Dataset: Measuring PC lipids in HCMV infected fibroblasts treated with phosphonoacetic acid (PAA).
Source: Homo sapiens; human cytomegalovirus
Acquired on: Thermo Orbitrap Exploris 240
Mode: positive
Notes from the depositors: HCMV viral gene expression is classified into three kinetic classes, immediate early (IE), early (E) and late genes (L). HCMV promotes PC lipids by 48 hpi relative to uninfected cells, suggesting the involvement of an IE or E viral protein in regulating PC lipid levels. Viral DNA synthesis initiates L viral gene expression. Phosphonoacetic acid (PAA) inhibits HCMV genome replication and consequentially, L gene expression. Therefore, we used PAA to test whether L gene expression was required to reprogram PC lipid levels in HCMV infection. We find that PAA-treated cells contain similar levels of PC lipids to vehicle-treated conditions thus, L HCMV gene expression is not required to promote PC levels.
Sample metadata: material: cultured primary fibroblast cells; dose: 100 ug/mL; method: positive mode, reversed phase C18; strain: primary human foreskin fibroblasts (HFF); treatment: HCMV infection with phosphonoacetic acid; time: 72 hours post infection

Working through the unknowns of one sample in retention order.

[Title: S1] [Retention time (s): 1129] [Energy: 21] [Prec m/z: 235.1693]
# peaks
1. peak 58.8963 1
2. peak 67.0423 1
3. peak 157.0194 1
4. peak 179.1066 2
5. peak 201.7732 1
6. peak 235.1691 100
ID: Ion formula probably C15H23O2+.

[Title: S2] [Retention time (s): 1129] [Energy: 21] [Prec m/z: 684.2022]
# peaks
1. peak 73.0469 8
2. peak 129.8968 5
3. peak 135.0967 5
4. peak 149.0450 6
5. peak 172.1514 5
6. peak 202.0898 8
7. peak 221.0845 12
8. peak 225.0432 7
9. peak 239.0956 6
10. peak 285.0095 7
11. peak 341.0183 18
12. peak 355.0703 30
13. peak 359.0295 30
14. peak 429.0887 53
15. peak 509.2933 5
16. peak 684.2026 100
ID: Likely siloxane background ion.

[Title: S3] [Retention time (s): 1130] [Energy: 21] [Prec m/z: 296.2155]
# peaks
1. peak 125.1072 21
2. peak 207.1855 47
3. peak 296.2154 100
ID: Formula candidates: C16H30N3S+ (score 0.82, explains 87%). Top candidate: [M+H]+ of C16H29N3S. Under C16H30N3S+: peaks explained: 207.1855 C13H23N2+, 125.1072 C7H13N2+.

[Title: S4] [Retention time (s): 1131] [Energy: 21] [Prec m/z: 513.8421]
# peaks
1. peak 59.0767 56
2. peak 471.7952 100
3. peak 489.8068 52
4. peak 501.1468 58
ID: Likely inorganic or metal-containing ion. This scan alone may not settle the call.

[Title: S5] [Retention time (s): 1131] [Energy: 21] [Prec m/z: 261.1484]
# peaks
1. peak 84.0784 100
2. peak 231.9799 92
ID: Ion formula probably C16H21O3+. This scan alone may not settle the call.

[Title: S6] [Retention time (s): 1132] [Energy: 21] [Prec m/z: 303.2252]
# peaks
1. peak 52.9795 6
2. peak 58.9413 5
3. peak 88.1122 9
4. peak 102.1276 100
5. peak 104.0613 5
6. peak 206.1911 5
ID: Unassigned.

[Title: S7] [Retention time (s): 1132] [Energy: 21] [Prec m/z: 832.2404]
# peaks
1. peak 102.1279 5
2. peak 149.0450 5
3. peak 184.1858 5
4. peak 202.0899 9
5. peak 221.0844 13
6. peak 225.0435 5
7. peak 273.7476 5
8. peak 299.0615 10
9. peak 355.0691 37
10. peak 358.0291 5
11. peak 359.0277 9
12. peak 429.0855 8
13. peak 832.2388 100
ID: Likely siloxane background ion.

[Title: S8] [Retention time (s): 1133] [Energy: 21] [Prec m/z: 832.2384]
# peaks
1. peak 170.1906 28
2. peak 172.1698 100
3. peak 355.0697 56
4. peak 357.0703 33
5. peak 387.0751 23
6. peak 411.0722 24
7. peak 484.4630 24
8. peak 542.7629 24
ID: Likely siloxane background ion. This scan alone may not settle the call.

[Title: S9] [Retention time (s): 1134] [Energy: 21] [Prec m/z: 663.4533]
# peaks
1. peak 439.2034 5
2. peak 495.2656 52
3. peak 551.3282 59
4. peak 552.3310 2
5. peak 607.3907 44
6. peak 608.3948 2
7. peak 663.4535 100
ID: Likely Tris(2,4-di-tert-butylphenyl)phosphate, CC(C)(C)c1ccc(OP(=O)(Oc2ccc(C(C)(C)C)cc2C(C)(C)C)Oc2ccc(C(C)(C)C)cc2C(C)(C)C)c(C(C)(C)C)c1 (C42H63O4P, [M+H]+). Class: Organic phosphoric acids and derivatives.
Annotated peaks: 663.4535 C42H64O4P+ (precursor); 607.3907 C38H56O4P+ (loss of C4H8); 551.3282 C34H48O4P+; 495.2656 C30H40O4P+; 439.2034 C26H32O4P+
Candidates for C42H63O4P [M+H]+, with the chance of each: Tris(2,4-di-tert-butylphenyl)phosphate, CC(C)(C)c1ccc(OP(=O)(Oc2ccc(C(C)(C)C)cc2C(C)(C)C)Oc2ccc(C(C)(C)C)cc2C(C)(C)C)c(C(C)(C)C)c1 (0.81); not listed (0.19)

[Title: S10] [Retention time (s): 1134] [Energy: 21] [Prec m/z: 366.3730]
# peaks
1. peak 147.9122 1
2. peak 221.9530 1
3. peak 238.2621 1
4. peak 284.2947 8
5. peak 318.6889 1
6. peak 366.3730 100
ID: Ion formula probably C24H48NO+.
Annotated peaks: 366.3730 C24H48NO+ (precursor); 284.2947 C18H38NO+ (loss of C6H10)

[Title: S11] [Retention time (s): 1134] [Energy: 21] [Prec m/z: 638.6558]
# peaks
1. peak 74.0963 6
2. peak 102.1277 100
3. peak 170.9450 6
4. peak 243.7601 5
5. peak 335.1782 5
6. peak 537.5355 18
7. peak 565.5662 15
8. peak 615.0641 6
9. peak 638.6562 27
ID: Formula candidates: C40H84N3O2+ (score 0.50, explains 68%). Under C40H84N3O2+: fragment formulas: 565.5662 C36H73N2O2+, 537.5355 C34H69N2O2+, 102.1277 C6H16N+, 74.0963 C4H12N+.

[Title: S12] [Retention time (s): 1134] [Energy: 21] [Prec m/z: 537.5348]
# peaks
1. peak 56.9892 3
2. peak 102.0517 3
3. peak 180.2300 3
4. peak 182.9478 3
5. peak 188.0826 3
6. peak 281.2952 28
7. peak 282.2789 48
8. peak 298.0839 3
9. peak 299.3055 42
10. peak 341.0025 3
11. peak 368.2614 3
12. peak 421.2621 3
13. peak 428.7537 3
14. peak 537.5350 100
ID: Likely N-[2-(hexadecanoylamino)ethyl]hexadecanamide, CCCCCCCCCCCCCCCC(=O)NCCNC(=O)CCCCCCCCCCCCCCC or a close isomer (C34H68N2O2, [M+H]+). Class: Fatty Acyls.
Annotated peaks: 537.5350 C34H69N2O2+ (precursor); 299.3055 C18H39N2O+; 282.2789 C18H36NO+; 281.2952 C18H37N2+
Candidates for C34H68N2O2 [M+H]+, with the chance of each: N-[2-(hexadecanoylamino)ethyl]hexadecanamide, CCCCCCCCCCCCCCCC(=O)NCCNC(=O)CCCCCCCCCCCCCCC (0.71); 2-hexyl-N-[2-(2-hexyldecanoylamino)ethyl]decanamide, CCCCCCCCC(CCCCCC)C(=O)NCCNC(=O)C(CCCCCC)CCCCCCCC (0.04); not listed (0.25)

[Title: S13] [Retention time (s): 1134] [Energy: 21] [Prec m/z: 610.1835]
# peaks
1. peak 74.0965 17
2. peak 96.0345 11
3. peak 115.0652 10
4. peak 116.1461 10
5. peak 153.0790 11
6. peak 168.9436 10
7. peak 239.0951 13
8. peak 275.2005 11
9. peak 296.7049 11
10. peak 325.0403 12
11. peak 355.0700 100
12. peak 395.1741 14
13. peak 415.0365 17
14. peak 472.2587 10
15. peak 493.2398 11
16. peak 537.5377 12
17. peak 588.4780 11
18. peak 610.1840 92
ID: Likely siloxane background ion. This scan alone may not settle the call.

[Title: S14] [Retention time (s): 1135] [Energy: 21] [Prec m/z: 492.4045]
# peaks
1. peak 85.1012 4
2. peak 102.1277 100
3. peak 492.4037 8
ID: [M+H]+ of C30H53NO4; best candidate, uncertain: CCCCCCNC(=O)CCC(C)C1CCC2C3C(O)CC4CC(O)CCC4(C)C3CC(O)C12C.
Annotated peaks: 492.4037 C30H54NO4+ (precursor); 102.1277 C6H16N+
Candidates for C30H53NO4 [M+H]+, with the chance of each: CCCCCCNC(=O)CCC(C)C1CCC2C3C(O)CC4CC(O)CCC4(C)C3CC(O)C12C (0.51); CCCCCCNC(=O)CCC(C)C1CCC2C3C(O)C(O)C4CC(O)CCC4(C)C3CCC12C (in silico) (0.04); not listed (0.45)

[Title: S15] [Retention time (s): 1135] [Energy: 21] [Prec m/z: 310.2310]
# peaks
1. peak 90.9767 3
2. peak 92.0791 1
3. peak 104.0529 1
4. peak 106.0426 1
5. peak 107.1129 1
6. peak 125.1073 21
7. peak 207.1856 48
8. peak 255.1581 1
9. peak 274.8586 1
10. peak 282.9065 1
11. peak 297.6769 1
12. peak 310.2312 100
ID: Ion formula probably C17H32N3S+.
Annotated peaks: 310.2312 C17H32N3S+ (precursor); 207.1856 C13H23N2+; 125.1073 C7H13N2+
Candidates for C17H31N3S [M+H]+, with the chance of each: N,N'-dicyclohexylthiomorpholine-4-carboximidamide, C1CCC(N=C(NC2CCCCC2)N2CCSCC2)CC1 (0.46); not listed (0.54)
